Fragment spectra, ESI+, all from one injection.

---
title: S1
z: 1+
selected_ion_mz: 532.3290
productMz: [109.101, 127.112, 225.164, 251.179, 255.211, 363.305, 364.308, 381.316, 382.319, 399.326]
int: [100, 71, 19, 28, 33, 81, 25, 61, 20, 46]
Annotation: Best ion formula, uncertain: C27H50NO7S+. Retention time: 4.4 min.
Peak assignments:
  109.101 = C8H13+
  127.112 = C8H15O+
  225.164 = C17H21+
  251.179 = C19H23+
  255.211 = C19H27+

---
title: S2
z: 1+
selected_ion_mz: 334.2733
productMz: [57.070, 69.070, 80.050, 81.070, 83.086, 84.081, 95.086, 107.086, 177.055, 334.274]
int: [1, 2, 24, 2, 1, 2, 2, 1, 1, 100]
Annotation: [M]+ of C21H36NO2; a weak lead is 16-pyridin-1-ium-1-ylhexadecanoic acid, O=C(O)CCCCCCCCCCCCCCC[n+]1ccccc1 or something close to it. Retention time: 4.4 min.
Peak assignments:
  57.070 = C4H9+
  69.070 = C5H9+
  80.050 = C5H6N+
  81.070 = C6H9+
  83.086 = C6H11+
  84.081 = C5H10N+
  95.086 = C7H11+
  107.086 = C8H11+
  334.274 = C21H36NO2+ (precursor)
Candidates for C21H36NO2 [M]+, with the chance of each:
  0.70 16-pyridin-1-ium-1-ylhexadecanoic acid, O=C(O)CCCCCCCCCCCCCCC[n+]1ccccc1
  0.30 none of these

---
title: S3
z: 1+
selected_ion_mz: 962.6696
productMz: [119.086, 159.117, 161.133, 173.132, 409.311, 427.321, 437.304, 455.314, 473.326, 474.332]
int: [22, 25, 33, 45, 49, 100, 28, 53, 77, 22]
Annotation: By mass alone: 173.132 C13H17+, 161.133 C12H17+, 159.117 C12H15+, 119.086 C9H11+. Retention time: 4.4 min.

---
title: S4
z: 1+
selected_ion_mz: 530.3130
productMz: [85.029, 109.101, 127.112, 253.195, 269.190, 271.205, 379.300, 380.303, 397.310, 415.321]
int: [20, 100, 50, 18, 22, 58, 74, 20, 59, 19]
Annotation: By mass alone: 109.101 C8H13+, 85.029 C4H5O2+. Retention time: 4.3 min.

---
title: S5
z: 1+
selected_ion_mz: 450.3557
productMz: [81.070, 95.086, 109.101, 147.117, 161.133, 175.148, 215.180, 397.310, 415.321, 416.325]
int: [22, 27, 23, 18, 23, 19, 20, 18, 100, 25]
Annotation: Ion C27H48NO4+, likely [M+NH4]+ of C27H44O4; structure open. Retention time: 4.4 min.
Peak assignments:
  81.070 = C6H9+
  95.086 = C7H11+
  109.101 = C8H13+
  147.117 = C11H15+
  161.133 = C12H17+
  175.148 = C13H19+
  215.180 = C16H23+
  397.310 = C27H41O2+ (loss of 2 H2O + NH3)
  415.321 = C27H43O3+ (loss of H2O + NH3)

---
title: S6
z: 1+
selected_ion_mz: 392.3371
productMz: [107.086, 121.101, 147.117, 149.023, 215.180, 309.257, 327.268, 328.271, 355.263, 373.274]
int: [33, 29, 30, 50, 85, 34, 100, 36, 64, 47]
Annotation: Ion C21H46NO5+, likely [M+NH4]+ of C21H42O5; structure open. A better scan would help confirm this. Retention time: 4.4 min.
Peak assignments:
  107.086 = C8H11+
  147.117 = C11H15+
  215.180 = C16H23+
Candidates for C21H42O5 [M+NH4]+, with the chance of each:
  0.04 10,13,15-trimethoxyoctadecanoic acid, CCCC(CC(CCC(CCCCCCCCC(=O)O)OC)OC)OC
  0.03 9,12,15-trimethoxyoctadecanoic acid, CCCC(CCC(CCC(CCCCCCCC(=O)O)OC)OC)OC
  0.03 6,9,12-trimethoxyoctadecanoic acid, CCCCCCC(CCC(CCC(CCCCC(=O)O)OC)OC)OC
  0.03 9,13,15-trimethoxyoctadecanoic acid, CCCC(CC(CCCC(CCCCCCCC(=O)O)OC)OC)OC
  0.87 none of these

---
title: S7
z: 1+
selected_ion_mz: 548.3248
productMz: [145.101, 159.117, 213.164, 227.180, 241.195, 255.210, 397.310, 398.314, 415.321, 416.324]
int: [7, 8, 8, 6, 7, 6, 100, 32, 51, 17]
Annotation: Ion C27H50NO8S+, likely [M+NH4]+ of C27H46O8S; structure open. Retention time: 4.4 min.

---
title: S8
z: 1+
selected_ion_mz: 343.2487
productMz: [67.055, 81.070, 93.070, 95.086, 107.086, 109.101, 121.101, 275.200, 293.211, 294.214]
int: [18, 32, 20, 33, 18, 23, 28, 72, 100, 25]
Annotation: Ion C19H35O5+, likely [M+H]+ of C19H34O5; structure open. Retention time: 4.4 min.
Peak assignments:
  67.055 = C5H7+
  81.070 = C6H9+
  93.070 = C7H9+
  95.086 = C7H11+
  107.086 = C8H11+
  109.101 = C8H13+
  275.200 = C18H27O2+ (loss of CH8O3)
  293.211 = C18H29O3+ (loss of CH6O2)
Candidates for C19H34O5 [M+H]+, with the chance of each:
  0.09 13-Hydroxy-9-methoxy-10-oxo-11-octadecenoic acid, CCCCCC(O)C=CC(=O)C(CCCCCCCC(=O)O)OC
  0.91 none of these

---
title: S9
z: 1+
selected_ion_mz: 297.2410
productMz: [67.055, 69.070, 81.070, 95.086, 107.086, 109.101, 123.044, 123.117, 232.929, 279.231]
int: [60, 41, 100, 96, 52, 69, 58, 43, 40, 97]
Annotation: Tentatively the lipid FA 18:1;O2 (C18H34O4, [M+H-H2O]+). Retention time: 4.5 min.
Peak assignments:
  67.055 = C5H7+
  69.070 = C5H9+
  81.070 = C6H9+
  95.086 = C7H11+
  107.086 = C8H11+
  109.101 = C8H13+
  123.044 = C7H7O2+
  123.117 = C9H15+
  279.231 = C18H31O2+ (loss of H2O)

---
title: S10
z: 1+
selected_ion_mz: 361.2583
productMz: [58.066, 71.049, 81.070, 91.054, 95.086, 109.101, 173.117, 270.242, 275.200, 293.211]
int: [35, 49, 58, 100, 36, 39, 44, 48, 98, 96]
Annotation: Tentatively the lipid FA 18:1;O4 methyl ester (C19H36O6, [M+H]+). Retention time: 4.3 min.
Peak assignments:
  71.049 = C4H7O+
  81.070 = C6H9+
  91.054 = C7H7+
  95.086 = C7H11+
  109.101 = C8H13+
  173.117 = C9H17O3+
  275.200 = C18H27O2+ (loss of CH10O4)
  293.211 = C18H29O3+ (loss of CH8O3)

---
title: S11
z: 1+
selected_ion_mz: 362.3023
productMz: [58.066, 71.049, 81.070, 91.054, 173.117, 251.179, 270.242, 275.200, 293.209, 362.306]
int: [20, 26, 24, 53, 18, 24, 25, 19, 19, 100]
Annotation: Best ion formula, uncertain: C23H40NO2+. Retention time: 4.4 min.
Peak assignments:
  58.066 = C3H8N+
  71.049 = C4H7O+
  81.070 = C6H9+
  91.054 = C7H7+
  270.242 = C16H32NO2+ (loss of C7H8)
  275.200 = C18H27O2+ (loss of C5H13N)
  362.306 = C23H40NO2+ (precursor)

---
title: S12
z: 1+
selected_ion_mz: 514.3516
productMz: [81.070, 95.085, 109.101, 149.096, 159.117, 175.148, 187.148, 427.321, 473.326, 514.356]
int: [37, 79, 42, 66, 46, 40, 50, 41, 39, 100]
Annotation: Best ion formula, uncertain: C31H48NO5+. This ion alone may not settle the call. Retention time: 4.3 min.
Peak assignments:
  81.070 = C6H9+
  95.085 = C7H11+
  109.101 = C8H13+
  149.096 = C10H13O+
  159.117 = C12H15+
  175.148 = C13H19+
  187.148 = C14H19+
  427.321 = C28H43O3+ (loss of C3H5NO2)
  473.326 = C29H45O5+ (loss of C2H3N)
  514.356 = C31H48NO5+ (precursor)

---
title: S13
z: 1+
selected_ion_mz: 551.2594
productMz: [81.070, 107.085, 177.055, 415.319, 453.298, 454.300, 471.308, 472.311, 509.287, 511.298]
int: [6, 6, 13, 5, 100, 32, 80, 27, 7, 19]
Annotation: By mass alone: 107.085 C8H11+, 81.070 C6H9+. Retention time: 4.4 min.

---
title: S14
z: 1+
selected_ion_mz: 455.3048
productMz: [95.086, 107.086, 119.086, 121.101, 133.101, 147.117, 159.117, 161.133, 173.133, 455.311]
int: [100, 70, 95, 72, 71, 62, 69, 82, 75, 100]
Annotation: Ranked ion formulas (unconfirmed): C31H39N2O+, score 0.50. If right, neutral C31H38N2O, [M+H]+. Assuming C31H39N2O+: fragment formulas: 173.133 C13H17+, 161.133 C12H17+, 159.117 C12H15+, 147.117 C11H15+, 119.086 C9H11+, 107.086 C8H11+, 95.086 C7H11+. Retention time: 4.4 min.

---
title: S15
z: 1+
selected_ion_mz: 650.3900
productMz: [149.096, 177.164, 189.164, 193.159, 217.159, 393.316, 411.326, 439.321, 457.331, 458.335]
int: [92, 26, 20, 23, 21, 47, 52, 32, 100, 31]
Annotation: Ion C35H56NO10+, likely [M+NH4]+ of C35H52O10; structure open. Retention time: 4.5 min.
Peak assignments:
  149.096 = C10H13O+
  177.164 = C13H21+
  189.164 = C14H21+
  193.159 = C13H21O+
  217.159 = C15H21O+
  393.316 = C28H41O+
  411.326 = C28H43O2+
  439.321 = C29H43O3+
  457.331 = C29H45O4+

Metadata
Sample origin: Mus musculus
Instrument: Q Exactive
Study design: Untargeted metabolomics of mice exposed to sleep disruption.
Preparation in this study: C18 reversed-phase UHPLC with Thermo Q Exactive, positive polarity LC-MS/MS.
Treatment: sleep disruption (group not specified)
Method: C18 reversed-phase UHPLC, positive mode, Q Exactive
Strain: C57BL/6N
Data set: ONR MouseStudy
